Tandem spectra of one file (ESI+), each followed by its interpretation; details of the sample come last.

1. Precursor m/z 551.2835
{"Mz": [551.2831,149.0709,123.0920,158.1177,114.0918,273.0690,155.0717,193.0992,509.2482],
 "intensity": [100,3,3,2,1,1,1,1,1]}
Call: Composition C24H48KO11+; not identified further. This ion alone may not settle the call. Retention 210 s.

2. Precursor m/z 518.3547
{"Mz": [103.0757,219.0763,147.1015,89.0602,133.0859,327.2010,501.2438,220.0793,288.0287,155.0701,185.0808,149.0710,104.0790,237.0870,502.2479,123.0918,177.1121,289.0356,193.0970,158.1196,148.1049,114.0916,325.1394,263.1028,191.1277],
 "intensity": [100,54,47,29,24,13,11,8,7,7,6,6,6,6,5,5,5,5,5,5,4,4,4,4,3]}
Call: Best ion formula, uncertain: C23H52NO11+. Retention 211 s.
Peak assignments: 327.2010: C14H31O8+ | 185.0808: C9H13O4+ | 177.1121: C8H17O4+ | 147.1015: C7H15O3+ | 133.0859: C6H13O3+ | 103.0757: C5H11O2+ | 89.0602: C4H9O2+

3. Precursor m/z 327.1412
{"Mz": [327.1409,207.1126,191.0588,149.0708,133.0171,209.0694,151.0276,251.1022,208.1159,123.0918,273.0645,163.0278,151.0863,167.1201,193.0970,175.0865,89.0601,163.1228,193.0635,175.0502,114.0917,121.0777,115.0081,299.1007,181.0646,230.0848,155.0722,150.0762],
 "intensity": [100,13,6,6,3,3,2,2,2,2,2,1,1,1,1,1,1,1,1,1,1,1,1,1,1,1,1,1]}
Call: Composition C14H24NaO7+; not identified further. This ion alone may not settle the call. Retention 211 s.

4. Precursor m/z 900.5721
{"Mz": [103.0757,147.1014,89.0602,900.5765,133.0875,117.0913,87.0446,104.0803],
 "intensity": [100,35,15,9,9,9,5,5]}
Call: C40H86NO20+; most likely C40H82O20 as [M+NH4]+. No structure assigned. Retention 213 s.
Ranked candidates for C40H82O20 [M+NH4]+: COCCOCCOCCOCCOCCOCCOCCOCCOCCOCCOCCOCCOCCOCCOCCOCCOCCOCCOCCOC (in silico), p=17% | not listed, p=83%
Peak assignments: 900.5765: C40H86NO20+ precursor | 147.1014: C7H15O3+ | 133.0875: C6H13O3+ | 117.0913: C6H13O2+ | 103.0757: C5H11O2+ | 89.0602: C4H9O2+ | 87.0446: C4H7O2+

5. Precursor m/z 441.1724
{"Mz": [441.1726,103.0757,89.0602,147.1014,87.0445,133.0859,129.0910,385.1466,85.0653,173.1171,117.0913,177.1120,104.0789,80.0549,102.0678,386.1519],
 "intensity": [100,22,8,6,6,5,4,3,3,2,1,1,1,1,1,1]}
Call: C19H30NaO10+; most likely C19H30O10 as [M+Na]+. No structure assigned. This ion alone may not settle the call. Retention 210 s.
Peak assignments: 441.1726: C19H30NaO10+ precursor | 177.1120: C8H17O4+ | 173.1171: C9H17O3+ | 147.1014: C7H15O3+ | 133.0859: C6H13O3+ | 129.0910: C7H13O2+ | 117.0913: C6H13O2+ | 103.0757: C5H11O2+ | 89.0602: C4H9O2+ | 87.0445: C4H7O2+ | 85.0653: C5H9O+

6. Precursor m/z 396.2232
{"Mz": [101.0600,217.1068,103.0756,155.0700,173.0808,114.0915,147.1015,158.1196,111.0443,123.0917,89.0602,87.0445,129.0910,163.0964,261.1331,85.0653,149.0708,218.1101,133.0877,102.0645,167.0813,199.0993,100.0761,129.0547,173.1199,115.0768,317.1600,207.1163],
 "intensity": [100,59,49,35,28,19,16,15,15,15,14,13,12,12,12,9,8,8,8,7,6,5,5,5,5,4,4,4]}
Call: Best ion formula, uncertain: C17H34NO9+. This ion alone may not settle the call. Retention 213 s.
Peak assignments: 261.1331: C12H21O6+ | 217.1068: C10H17O5+ | 173.0808: C8H13O4+ | 163.0964: C7H15O4+ | 147.1015: C7H15O3+ | 133.0877: C6H13O3+ | 129.0910: C7H13O2+ | 129.0547: C6H9O3+ | 115.0768: C6H11O2+ | 111.0443: C6H7O2+ | 103.0756: C5H11O2+ | 101.0600: C5H9O2+ | 89.0602: C4H9O2+ | 87.0445: C4H7O2+ | 85.0653: C5H9O+

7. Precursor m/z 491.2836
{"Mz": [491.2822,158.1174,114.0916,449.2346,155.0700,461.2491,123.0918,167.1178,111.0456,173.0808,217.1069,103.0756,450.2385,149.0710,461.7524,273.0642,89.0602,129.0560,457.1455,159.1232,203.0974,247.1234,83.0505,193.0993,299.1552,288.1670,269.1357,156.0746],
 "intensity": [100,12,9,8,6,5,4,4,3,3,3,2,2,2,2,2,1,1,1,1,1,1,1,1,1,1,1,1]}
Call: Composition C22H44NaO10+; not identified further. This ion alone may not settle the call. Retention 211 s.

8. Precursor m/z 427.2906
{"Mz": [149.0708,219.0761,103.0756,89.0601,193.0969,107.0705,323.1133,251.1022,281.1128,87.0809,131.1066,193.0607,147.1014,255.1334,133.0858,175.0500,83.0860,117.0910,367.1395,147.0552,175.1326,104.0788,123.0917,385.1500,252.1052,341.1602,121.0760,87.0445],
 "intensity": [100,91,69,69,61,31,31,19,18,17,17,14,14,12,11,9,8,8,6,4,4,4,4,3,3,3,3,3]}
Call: Best ion formula, uncertain: C20H43O9+. Some main peaks are unassigned, so the spectrum may be mixed. Retention 214 s.

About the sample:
Organism: Homo sapiens
Instrument: Q Exactive
Study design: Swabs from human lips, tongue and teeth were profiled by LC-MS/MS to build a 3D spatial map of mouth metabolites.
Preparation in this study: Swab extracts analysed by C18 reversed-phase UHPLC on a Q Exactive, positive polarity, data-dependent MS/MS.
Method: C18 RP-UHPLC, Q Exactive, positive mode
Material: mouth swab
Dataset: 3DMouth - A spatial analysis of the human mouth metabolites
Keywords: Human, Swab, Mouth, Teeth
Accession: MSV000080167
